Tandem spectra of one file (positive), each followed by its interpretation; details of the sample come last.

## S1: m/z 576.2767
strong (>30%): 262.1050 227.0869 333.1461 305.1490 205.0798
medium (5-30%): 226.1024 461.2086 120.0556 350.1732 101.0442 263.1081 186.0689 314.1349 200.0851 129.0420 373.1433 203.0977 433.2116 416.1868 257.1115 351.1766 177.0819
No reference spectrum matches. Formula: undetermined. Fragments with one fitting formula: 120.0556 C6H6N3+. Observed at 134 s.

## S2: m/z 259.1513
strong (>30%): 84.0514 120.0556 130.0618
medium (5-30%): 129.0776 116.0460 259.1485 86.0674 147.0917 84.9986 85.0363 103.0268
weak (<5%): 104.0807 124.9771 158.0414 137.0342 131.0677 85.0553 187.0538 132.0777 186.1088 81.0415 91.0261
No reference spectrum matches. Formula: undetermined. Fragments with one fitting formula: 147.0917 C9H11N2+, 120.0556 C6H6N3+. Observed at 134 s.

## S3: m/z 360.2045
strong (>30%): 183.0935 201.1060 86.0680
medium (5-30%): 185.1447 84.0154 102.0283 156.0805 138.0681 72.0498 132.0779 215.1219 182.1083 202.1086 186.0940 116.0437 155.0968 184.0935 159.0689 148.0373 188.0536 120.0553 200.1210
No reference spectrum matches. Formula: undetermined. Fragments with one fitting formula: 156.0805 C11H10N+, 120.0553 C6H6N3+. Observed at 135 s.

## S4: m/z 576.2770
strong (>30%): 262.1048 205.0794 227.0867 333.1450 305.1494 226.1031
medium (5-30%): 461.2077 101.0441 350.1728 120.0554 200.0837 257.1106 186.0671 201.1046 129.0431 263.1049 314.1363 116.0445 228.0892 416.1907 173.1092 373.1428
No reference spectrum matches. Formula: undetermined. Fragments with one fitting formula: 120.0554 C6H6N3+. Observed at 137 s.

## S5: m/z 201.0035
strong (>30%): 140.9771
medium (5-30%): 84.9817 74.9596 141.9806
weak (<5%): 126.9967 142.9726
Likely inorganic or metal-containing ion. Estimated probability 0.80. Observed at 138 s.

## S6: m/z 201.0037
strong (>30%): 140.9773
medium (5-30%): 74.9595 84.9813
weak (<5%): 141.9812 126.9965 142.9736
Likely inorganic or metal-containing ion. Estimated probability 0.80. Observed at 140 s.

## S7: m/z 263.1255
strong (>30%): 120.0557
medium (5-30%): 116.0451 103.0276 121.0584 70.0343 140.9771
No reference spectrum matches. Formula: undetermined. Observed at 145 s.

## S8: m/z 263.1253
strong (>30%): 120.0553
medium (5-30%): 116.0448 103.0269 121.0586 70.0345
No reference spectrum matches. Formula candidates: C11H15N6O2+, score 0.10. Fragments with one fitting formula: 120.0553 C6H6N3+. Observed at 146 s.

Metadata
Organism listed for the study: Several mushrooms species
Mass spectrometer: impact HD
Study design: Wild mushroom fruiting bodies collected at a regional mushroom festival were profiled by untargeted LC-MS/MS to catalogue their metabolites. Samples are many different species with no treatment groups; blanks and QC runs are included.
Material: mushroom fruiting body tissue
Setting: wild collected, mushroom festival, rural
Extract: methanol
Study: Mount Pisgah Mushrooms 2019 Samples
Tags: Mushrooms, Mount Pisgah
